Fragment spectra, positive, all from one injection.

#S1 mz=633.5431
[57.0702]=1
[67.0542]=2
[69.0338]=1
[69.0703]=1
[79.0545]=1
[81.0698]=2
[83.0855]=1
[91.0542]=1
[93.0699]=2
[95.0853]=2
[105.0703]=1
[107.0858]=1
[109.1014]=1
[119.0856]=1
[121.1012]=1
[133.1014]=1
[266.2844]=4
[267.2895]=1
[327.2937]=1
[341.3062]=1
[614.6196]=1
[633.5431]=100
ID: By mass alone: 133.1014 C10H13+, 121.1012 C9H13+, 119.0856 C9H11+, 109.1014 C8H13+, 107.0858 C8H11+, 105.0703 C8H9+, 95.0853 C7H11+, 93.0699 C7H9+, 91.0542 C7H7+, 83.0855 C6H11+, 81.0698 C6H9+, 79.0545 C6H7+, 69.0703 C5H9+, 69.0338 C4H5O+, 67.0542 C5H7+, 57.0702 C4H9+. Tentative formulas, best first: C35H73N2O7+ 0.14. Observed at 18.5 min. Collision energy 32.

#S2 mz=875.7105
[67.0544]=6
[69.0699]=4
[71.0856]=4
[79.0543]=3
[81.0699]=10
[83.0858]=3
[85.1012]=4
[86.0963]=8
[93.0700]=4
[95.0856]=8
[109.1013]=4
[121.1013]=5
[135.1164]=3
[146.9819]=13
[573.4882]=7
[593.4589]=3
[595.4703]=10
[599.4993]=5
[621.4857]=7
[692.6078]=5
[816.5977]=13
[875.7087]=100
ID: By mass alone: 135.1164 C10H15+, 121.1013 C9H13+, 109.1013 C8H13+, 95.0856 C7H11+, 93.0700 C7H9+, 86.0963 C5H12N+, 85.1012 C6H13+, 83.0858 C6H11+, 81.0699 C6H9+, 79.0543 C6H7+, 71.0856 C5H11+, 69.0699 C5H9+, 67.0544 C5H7+. Observed at 18.5 min. Collision energy 32.

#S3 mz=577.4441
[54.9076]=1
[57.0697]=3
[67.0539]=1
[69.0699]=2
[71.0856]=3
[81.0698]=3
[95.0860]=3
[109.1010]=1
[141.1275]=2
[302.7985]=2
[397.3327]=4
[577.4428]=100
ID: Tentative composition C33H62NaO6+. Observed at 18.5 min. Collision energy 32.
Annotated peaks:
- 577.4428 C33H62NaO6+ (precursor)
- 397.3327 C24H45O4+
- 141.1275 C9H17O+
- 109.1010 C8H13+
- 95.0860 C7H11+
- 81.0698 C6H9+
- 71.0856 C5H11+
- 69.0699 C5H9+
- 67.0539 C5H7+
- 57.0697 C4H9+

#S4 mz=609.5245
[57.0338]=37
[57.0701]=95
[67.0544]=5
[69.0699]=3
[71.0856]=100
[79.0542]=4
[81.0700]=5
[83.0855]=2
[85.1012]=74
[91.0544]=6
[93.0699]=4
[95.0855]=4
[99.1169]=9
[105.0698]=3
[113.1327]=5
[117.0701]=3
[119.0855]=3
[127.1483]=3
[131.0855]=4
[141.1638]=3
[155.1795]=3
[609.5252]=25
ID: Tentative formulas, best first: C41H69O3+ 0.86. Top candidate: [M+H]+ of C41H68O3. If C41H69O3+: main product ions: 113.1327 C8H17+, 99.1169 C7H15+, 93.0699 C7H9+, 91.0544 C7H7+, 85.1012 C6H13+, 81.0700 C6H9+, 79.0542 C6H7+, 71.0856 C5H11+, 67.0544 C5H7+, 57.0701 C4H9+, 57.0338 C3H5O+. Observed at 18.5 min. Collision energy 32.

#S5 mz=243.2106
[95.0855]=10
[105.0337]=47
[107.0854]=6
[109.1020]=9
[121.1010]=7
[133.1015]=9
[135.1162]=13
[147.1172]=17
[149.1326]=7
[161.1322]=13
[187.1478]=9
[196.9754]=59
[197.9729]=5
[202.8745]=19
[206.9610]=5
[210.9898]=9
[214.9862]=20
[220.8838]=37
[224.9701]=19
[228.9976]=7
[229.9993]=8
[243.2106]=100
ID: Ion formula C18H27+; adduct and structure open. A better scan would help confirm this. Some main peaks are unassigned, so the spectrum may be mixed. The spectrum may be mixed. Observed at 18.5 min. Collision energy 32.

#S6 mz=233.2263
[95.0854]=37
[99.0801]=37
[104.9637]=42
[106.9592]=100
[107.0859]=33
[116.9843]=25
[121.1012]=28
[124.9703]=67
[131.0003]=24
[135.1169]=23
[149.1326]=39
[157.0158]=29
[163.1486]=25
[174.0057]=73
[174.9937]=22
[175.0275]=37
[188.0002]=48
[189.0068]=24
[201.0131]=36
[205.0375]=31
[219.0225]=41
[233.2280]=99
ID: Tentative composition C17H29+. A better scan would help confirm this. Some main peaks are unassigned, so the spectrum may be mixed. The spectrum may be mixed. Observed at 18.5 min. Collision energy 32.

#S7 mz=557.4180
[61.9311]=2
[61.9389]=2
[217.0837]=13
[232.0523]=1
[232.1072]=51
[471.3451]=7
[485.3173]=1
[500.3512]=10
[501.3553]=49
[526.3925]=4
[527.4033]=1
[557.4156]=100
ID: Mass differences fit C4H8 to 501.3553. Tentative formulas, best first: C33H58NaO5+ 0.46. Observed at 18.5 min. Collision energy 32.

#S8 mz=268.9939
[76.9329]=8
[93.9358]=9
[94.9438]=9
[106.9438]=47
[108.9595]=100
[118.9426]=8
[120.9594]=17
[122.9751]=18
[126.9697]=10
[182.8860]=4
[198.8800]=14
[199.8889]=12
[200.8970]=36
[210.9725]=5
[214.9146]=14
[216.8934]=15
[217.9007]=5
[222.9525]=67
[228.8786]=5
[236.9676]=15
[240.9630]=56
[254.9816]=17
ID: Likely inorganic or metal-containing ion. Confidence 0.80. Observed at 18.5 min. Collision energy 32.

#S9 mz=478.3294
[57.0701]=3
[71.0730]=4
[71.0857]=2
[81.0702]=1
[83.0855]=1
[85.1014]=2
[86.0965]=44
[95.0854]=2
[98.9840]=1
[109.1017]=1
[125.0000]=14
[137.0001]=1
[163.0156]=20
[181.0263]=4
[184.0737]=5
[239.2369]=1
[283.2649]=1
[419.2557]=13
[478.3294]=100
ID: Likely the lipid LPC 16:0 (C24H50NO7P, [M+H-H2O]+). Confidence 0.82. Observed at 18.6 min. Collision energy 32.
Annotated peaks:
- 478.3294 C24H49NO6P+ (precursor)
- 419.2557 C21H40O6P+ (C3H9N lost)
- 184.0737 C5H15NO4P+
- 181.0263 C5H10O5P+
- 163.0156 C5H8O4P+
- 125.0000 C2H6O4P+
- 95.0854 C7H11+
- 86.0965 C5H12N+
- 71.0857 C5H11+
- 57.0701 C4H9+

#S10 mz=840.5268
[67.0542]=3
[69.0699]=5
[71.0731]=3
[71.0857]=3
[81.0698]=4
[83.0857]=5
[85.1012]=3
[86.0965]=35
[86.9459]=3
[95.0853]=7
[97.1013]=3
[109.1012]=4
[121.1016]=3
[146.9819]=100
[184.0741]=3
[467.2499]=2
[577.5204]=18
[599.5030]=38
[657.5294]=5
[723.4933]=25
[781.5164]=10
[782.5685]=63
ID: By mass alone: 95.0853 C7H11+, 86.0965 C5H12N+, 83.0857 C6H11+, 69.0699 C5H9+. Observed at 18.6 min. Collision energy 32.

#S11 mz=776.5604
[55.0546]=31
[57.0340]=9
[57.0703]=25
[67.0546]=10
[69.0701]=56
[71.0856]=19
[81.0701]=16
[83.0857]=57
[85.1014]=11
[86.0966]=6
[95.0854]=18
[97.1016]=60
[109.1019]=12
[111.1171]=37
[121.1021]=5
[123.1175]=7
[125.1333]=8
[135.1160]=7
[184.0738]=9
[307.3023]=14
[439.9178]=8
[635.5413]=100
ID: Tentative composition C45H79NO7P+. Class: Glycerophospholipids. Confidence 0.71. Observed at 18.6 min. Collision energy 32.
Annotated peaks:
- 635.5413 C43H71O3+
- 184.0738 C5H15NO4P+
- 135.1160 C10H15+
- 125.1333 C9H17+
- 123.1175 C9H15+
- 121.1021 C9H13+
- 111.1171 C8H15+
- 109.1019 C8H13+
- 97.1016 C7H13+
- 95.0854 C7H11+
- 86.0966 C5H12N+
- 85.1014 C6H13+
- 83.0857 C6H11+
- 81.0701 C6H9+
- 71.0856 C5H11+
- 69.0701 C5H9+
- 67.0546 C5H7+
- 57.0703 C4H9+
- 57.0340 C3H5O+
- 55.0546 C4H7+

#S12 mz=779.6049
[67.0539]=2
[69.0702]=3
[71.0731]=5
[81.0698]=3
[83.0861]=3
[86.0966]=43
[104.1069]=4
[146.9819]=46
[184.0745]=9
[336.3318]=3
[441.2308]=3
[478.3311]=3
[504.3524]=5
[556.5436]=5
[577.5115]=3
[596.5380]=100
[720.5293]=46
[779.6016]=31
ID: Ion C43H85N2NaO6P+, likely [M+Na]+ of C43H85N2O6P; structure open. Class: Sphingolipids. Confidence 0.89. Observed at 18.6 min. Collision energy 32.
Annotated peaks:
- 779.6016 C43H85N2NaO6P+ (precursor)
- 720.5293 C40H76NNaO6P+ (C3H9N lost)
- 596.5380 C38H71NNaO2+
- 556.5436 C36H71NNaO+
- 146.9819 C2H5NaO4P+
- 104.1069 C5H14NO+
- 86.0966 C5H12N+

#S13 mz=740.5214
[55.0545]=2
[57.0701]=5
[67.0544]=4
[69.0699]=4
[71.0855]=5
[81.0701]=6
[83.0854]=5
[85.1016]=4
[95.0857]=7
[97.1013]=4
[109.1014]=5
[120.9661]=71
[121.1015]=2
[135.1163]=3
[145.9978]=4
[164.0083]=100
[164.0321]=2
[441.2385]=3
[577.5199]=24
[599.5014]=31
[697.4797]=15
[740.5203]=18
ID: Ion C39H76NNaO8P+, likely [M+Na]+ of C39H76NO8P; structure open. Class: Glycerophospholipids. Confidence 0.88. Observed at 18.6 min. Collision energy 32.
Annotated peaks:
- 740.5203 C39H76NNaO8P+ (precursor)
- 697.4797 C37H71NaO8P+ (C2H5N lost)
- 599.5014 C37H68NaO4+
- 577.5199 C37H69O4+
- 164.0083 C2H8NNaO4P+
- 109.1014 C8H13+
- 97.1013 C7H13+
- 95.0857 C7H11+
- 83.0854 C6H11+
- 81.0701 C6H9+
- 71.0855 C5H11+
- 69.0699 C5H9+
- 57.0701 C4H9+

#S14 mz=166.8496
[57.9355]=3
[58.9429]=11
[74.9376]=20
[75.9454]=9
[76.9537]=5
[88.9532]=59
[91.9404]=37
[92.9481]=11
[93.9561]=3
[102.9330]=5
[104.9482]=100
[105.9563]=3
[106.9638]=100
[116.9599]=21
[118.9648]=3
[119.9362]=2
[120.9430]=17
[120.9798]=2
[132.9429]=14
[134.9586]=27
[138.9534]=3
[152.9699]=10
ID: Likely inorganic or metal-containing ion. Confidence 0.80. The spectrum may be mixed. Observed at 18.6 min. Collision energy 32.

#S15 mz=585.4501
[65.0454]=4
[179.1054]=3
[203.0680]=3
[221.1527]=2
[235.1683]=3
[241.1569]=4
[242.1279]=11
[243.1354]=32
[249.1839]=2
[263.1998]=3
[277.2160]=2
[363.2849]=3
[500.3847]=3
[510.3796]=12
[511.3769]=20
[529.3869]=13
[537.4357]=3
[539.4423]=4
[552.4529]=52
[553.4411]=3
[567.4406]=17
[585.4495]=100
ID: Mass differences fit H2O to 567.4406, C4H8 to 529.3869. Observed at 18.6 min. Collision energy 32.

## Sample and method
Instrument: Thermo Q Exactive HF-X Orbitrap
Study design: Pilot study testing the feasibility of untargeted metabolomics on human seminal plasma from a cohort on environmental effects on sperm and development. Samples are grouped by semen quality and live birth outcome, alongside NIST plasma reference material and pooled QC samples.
Sample metadata: run type: pooled QC; material: Seminal plasma; chromatography: Reversed phase; Acquity UPLC HSS T3 C18 (100 x 2.1mm, 1.8um)
Study: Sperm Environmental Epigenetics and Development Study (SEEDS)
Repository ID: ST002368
